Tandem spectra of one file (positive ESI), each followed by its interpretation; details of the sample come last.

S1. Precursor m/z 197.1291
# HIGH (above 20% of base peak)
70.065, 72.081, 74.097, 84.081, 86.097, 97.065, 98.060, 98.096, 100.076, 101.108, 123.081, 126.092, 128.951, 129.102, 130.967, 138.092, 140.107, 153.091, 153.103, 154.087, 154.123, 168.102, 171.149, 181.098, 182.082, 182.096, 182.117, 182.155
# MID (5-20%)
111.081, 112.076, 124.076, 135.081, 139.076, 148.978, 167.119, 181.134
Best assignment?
Best ion formula, uncertain: C10H17N2O2+. (p = 0.56). Eluted at 2.1 min.
Assigned peaks: m/z 70.065 C4H8N+ (loss of C6H9NO2); m/z 72.081 C4H10N+ (loss of C6H7NO2); m/z 74.097 C4H12N+ (loss of C6H5NO2); m/z 84.081 C5H10N+ (loss of C5H7NO2); m/z 86.097 C5H12N+ (loss of C5H5NO2); m/z 97.065 C6H9O+ (loss of C4H8N2O); m/z 98.060 C5H8NO+ (loss of C5H9NO); m/z 98.096 C6H12N+ (loss of C4H5NO2); m/z 100.076 C5H10NO+ (loss of C5H7NO); m/z 101.108 C5H13N2+ (loss of C5H4O2); m/z 111.081 C7H11O+ (loss of C3H6N2O); m/z 112.076 C6H10NO+ (loss of C4H7NO); m/z 123.081 C8H11O+ (loss of C2H6N2O); m/z 124.076 C7H10NO+ (loss of C3H7NO); m/z 126.092 C7H12NO+ (loss of C3H5NO); m/z 129.102 C6H13N2O+ (loss of C4H4O); m/z 135.081 C9H11O+ (loss of CH6N2O); m/z 138.092 C8H12NO+ (loss of C2H5NO); m/z 139.076 C8H11O2+ (loss of C2H6N2); m/z 140.107 C8H14NO+ (loss of C2H3NO); m/z 153.091 C9H13O2+ (loss of CH4N2); m/z 153.103 C8H13N2O+ (loss of C2H4O); m/z 154.087 C8H12NO2+ (loss of C2H5N); m/z 154.123 C9H16NO+ (loss of HNCO); m/z 167.119 C9H15N2O+ (loss of CH2O); m/z 168.102 C9H14NO2+ (loss of CH3N); m/z 181.098 C9H13N2O2+ (loss of CH4)

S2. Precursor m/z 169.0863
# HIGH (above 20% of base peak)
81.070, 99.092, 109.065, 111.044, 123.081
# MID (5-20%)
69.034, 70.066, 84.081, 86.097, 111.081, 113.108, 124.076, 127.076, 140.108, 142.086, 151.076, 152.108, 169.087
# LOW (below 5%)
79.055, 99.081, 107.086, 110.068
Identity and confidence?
Mass differences fit C2H2O to 127.076, CH2O2 to 123.081, C2H4O2 to 109.065. Small ions: 127.076 C7H11O2+, 124.076 C7H10NO+, 123.081 C8H11O+, 111.081 C7H11O+, 111.044 C6H7O2+, 109.065 C7H9O+, 99.092 C5H11N2+, 81.070 C6H9+, 69.034 C4H5O+. No formula scored well. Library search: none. Eluted at 2.1 min.

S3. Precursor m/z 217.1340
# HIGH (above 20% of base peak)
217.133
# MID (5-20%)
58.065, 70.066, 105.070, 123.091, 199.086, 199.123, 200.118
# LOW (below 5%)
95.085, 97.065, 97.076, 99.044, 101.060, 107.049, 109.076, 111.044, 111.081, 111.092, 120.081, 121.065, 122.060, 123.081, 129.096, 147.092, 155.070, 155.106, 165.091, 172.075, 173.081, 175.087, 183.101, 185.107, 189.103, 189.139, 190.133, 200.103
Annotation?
Ion C13H17N2O+, likely [M+H]+ of C13H16N2O; structure open. This scan alone may not settle the call. (p = 0.73). Eluted at 2.1 min.
Assigned peaks: m/z 58.065 C3H8N+ (loss of C10H9NO); m/z 70.066 C4H8N+ (loss of C9H9NO); m/z 95.085 C7H11+ (loss of C6H6N2O); m/z 97.065 C6H9O+ (loss of C7H8N2); m/z 97.076 C5H9N2+ (loss of C8H8O); m/z 105.070 C8H9+ (loss of C5H8N2O); m/z 107.049 C7H7O+ (loss of C6H10N2); m/z 109.076 C6H9N2+ (loss of C7H8O); m/z 111.081 C7H11O+ (loss of C6H6N2); m/z 111.092 C6H11N2+ (loss of C7H6O); m/z 120.081 C8H10N+ (loss of C5H7NO); m/z 121.065 C8H9O+ (loss of C5H8N2); m/z 122.060 C7H8NO+ (loss of C6H9N); m/z 123.081 C8H11O+ (loss of C5H6N2); m/z 123.091 C7H11N2+ (loss of C6H6O); m/z 147.092 C9H11N2+ (loss of C4H6O); m/z 172.075 C11H10NO+ (loss of C2H7N); m/z 175.087 C10H11N2O+ (loss of C3H6); m/z 185.107 C12H13N2+ (loss of CH4O); m/z 189.103 C11H13N2O+ (loss of C2H4); m/z 189.139 C12H17N2+ (loss of CO); m/z 199.123 C13H15N2+ (loss of H2O); m/z 217.133 C13H17N2O+ precursor

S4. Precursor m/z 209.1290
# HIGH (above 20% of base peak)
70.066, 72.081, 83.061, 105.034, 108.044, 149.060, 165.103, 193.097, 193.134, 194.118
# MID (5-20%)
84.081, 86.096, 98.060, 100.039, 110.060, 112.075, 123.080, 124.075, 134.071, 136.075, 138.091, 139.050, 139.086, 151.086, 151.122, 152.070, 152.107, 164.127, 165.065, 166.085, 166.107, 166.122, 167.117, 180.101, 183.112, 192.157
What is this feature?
The ion is C11H17N2O2+. This scan alone may not settle the call. (p = 0.95). Eluted at 2.1 min.
Assigned peaks: m/z 70.066 C4H8N+ (loss of C7H9NO2); m/z 72.081 C4H10N+ (loss of C7H7NO2); m/z 83.061 C4H7N2+ (loss of C7H10O2); m/z 84.081 C5H10N+ (loss of C6H7NO2); m/z 86.096 C5H12N+ (loss of C6H5NO2); m/z 98.060 C5H8NO+ (loss of C6H9NO); m/z 100.039 C4H6NO2+ (loss of C7H11N); m/z 105.034 C7H5O+ (loss of C4H12N2O); m/z 108.044 C6H6NO+ (loss of C5H11NO); m/z 110.060 C6H8NO+ (loss of C5H9NO); m/z 112.075 C6H10NO+ (loss of C5H7NO); m/z 123.080 C8H11O+ (loss of C3H6N2O); m/z 124.075 C7H10NO+ (loss of C4H7NO); m/z 136.075 C8H10NO+ (loss of C3H7NO); m/z 138.091 C8H12NO+ (loss of C3H5NO); m/z 139.050 C6H7N2O2+ (loss of C5H10); m/z 139.086 C7H11N2O+ (loss of C4H6O); m/z 149.060 C9H9O2+ (loss of C2H8N2); m/z 151.086 C8H11N2O+ (loss of C3H6O); m/z 151.122 C9H15N2+ (loss of C2H2O2); m/z 152.070 C8H10NO2+ (loss of C3H7N); m/z 152.107 C9H14NO+ (loss of C2H3NO); m/z 165.065 C8H9N2O2+ (loss of C3H8); m/z 165.103 C9H13N2O+ (loss of C2H4O); m/z 166.122 C10H16NO+ (loss of HNCO); m/z 167.117 C9H15N2O+ (loss of C2H2O); m/z 193.097 C10H13N2O2+ (loss of CH4)

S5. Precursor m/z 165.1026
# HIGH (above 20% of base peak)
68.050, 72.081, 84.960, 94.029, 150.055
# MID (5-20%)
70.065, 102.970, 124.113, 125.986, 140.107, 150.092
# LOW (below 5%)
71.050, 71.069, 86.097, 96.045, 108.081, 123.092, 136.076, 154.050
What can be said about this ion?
Best ion formula, uncertain: C9H13N2O+. This scan alone may not settle the call. Much of the strong signal is not assigned to this ion. Eluted at 2.1 min.

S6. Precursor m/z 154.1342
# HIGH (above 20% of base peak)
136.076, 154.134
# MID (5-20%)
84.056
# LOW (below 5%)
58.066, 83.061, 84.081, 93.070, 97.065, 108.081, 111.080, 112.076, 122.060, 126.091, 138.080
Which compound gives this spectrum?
Best ion formula, uncertain: C8H16N3+. Eluted at 2.1 min.

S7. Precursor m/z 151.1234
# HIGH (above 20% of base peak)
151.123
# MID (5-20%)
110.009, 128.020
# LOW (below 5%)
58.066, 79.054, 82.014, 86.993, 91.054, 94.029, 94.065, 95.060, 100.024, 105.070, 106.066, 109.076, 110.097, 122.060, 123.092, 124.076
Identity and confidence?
Best ion formula, uncertain: C9H15N2+. This scan alone may not settle the call. Eluted at 2.1 min.

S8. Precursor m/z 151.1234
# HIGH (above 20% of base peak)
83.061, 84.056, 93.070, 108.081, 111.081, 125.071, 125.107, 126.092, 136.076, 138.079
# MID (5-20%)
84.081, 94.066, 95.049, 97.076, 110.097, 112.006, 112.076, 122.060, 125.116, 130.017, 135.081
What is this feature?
The ion is C9H15N2+. This scan alone may not settle the call. Much of the strong signal is not assigned to this ion. Eluted at 2.1 min.

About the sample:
Organism: Homo sapiens
MS platform: Q Exactive
Material: tooth crown (enamel and dentin)
Method: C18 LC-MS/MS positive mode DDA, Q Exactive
Treatment: hydrogen peroxide bleaching
Dataset: phase 3 300 human teeth samples
